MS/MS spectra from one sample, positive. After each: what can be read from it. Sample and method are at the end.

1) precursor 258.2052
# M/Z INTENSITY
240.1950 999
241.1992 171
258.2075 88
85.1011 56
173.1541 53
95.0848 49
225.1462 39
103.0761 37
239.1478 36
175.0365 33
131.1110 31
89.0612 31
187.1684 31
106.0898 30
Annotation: Fragment formulas: 240.1950 C14H26NO2+, 85.1011 C6H13+. Tentative composition C14H28NO3+. Estimated probability 0.79. Observed at 7.8 min.

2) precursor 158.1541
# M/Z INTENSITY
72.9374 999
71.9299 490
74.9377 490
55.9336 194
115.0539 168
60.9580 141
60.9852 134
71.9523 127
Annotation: Tentative composition C9H20NO+. Much of the strong signal is not assigned to this ion. Observed at 8.0 min.

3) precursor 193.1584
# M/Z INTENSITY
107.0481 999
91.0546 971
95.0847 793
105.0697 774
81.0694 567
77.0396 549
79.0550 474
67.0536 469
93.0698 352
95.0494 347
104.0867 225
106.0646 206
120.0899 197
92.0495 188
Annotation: Main product ions: 105.0697 C8H9+, 95.0847 C7H11+, 91.0546 C7H7+, 81.0694 C6H9+. Ion formula C13H21O+; adduct and structure open. Estimated probability 0.95. Observed at 8.1 min.

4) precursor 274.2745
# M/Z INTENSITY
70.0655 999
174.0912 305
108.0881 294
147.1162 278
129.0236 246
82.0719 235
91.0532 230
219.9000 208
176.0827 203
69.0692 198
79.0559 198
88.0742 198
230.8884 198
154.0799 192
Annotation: Tentative composition C16H36NO2+. Much of the strong signal is not assigned to this ion. Observed at 8.1 min.

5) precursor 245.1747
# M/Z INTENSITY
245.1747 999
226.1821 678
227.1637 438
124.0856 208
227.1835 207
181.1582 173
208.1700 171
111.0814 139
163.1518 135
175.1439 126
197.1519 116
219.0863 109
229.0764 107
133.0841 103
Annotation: Ion formula C13H25O4+; adduct and structure open. This scan alone may not settle the call. Observed at 8.2 min.

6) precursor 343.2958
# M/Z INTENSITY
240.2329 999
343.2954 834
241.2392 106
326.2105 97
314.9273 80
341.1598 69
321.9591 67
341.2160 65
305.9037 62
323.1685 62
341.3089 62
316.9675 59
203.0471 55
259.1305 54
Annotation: Tentative composition C19H39N2O3+. Estimated probability 0.90. Observed at 8.4 min.

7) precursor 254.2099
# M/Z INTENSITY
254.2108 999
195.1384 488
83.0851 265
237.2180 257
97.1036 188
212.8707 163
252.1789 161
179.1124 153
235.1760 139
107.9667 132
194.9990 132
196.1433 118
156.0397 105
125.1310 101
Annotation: Tentative composition C15H28NO2+. Another ion of the same compound would help confirm this. Observed at 8.5 min.

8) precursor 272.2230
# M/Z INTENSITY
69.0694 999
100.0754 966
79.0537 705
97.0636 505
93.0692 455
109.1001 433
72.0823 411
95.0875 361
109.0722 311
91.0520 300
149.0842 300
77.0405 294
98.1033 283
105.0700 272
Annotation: Peaks explained: 100.0754 C5H10NO+, 79.0537 C6H7+, 69.0694 C5H9+. Tentative composition C15H30NO3+. Observed at 8.6 min.

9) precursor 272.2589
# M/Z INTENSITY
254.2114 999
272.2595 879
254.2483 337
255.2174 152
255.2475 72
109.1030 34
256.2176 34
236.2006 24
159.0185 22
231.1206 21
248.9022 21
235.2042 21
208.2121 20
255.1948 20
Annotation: Tentative composition C16H34NO2+. Observed at 8.6 min.

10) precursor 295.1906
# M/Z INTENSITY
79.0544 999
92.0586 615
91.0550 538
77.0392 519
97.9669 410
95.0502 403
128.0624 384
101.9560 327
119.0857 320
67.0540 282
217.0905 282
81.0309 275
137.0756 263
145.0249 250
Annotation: Fragment formulas: 91.0550 C7H7+, 79.0544 C6H7+. Tentative composition C17H27O4+. Much of the strong signal is not assigned to this ion. Observed at 9.0 min.

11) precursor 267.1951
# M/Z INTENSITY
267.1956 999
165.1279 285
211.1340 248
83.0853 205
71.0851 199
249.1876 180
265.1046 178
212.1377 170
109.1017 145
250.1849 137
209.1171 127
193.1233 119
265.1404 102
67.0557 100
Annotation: Main product ions: 211.1340 C12H19O3+, 165.1279 C11H17O+, 83.0853 C6H11+. Tentative composition C16H27O3+. Observed at 9.3 min.

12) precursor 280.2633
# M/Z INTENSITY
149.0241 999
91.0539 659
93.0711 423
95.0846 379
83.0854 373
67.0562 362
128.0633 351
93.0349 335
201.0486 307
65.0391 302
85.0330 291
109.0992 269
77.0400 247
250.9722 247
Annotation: Tentative composition C18H34NO+. Much of the strong signal is not assigned to this ion. Observed at 9.5 min.

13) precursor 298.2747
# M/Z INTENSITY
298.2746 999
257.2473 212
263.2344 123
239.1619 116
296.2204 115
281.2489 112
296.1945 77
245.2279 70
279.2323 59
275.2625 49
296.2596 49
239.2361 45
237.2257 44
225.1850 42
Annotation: Fragment formulas: 281.2489 C18H33O2+, 257.2473 C16H33O2+. Tentative composition C18H36NO2+. Observed at 9.7 min.

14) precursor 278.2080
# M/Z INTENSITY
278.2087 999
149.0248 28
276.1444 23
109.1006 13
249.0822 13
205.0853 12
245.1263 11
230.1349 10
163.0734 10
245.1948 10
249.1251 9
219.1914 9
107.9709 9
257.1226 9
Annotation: Tentative composition C15H29NNaO2+. Another ion of the same compound would help confirm this. Observed at 9.8 min.

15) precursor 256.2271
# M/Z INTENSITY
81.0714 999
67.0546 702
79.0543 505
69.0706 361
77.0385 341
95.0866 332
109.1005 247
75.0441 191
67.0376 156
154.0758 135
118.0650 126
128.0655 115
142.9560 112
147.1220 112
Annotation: Fragment formulas: 79.0543 C6H7+, 69.0706 C5H9+, 67.0546 C5H7+. Tentative composition C15H30NO2+. Estimated probability 0.57. Observed at 9.8 min.

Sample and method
MS platform: impact
Study design: Penicillium camemberti was grown on cheese curd agar with either E. coli or Pseudomonas psychrophila to study how bacterial partners change fungal metabolites.
Run type: blank
Method: RP UPLC C18, Bruker impact II qTOF
Title: qTOF data for P. camemberti grown with E. coli or P. psychrophila
Tags: cheese, fungi
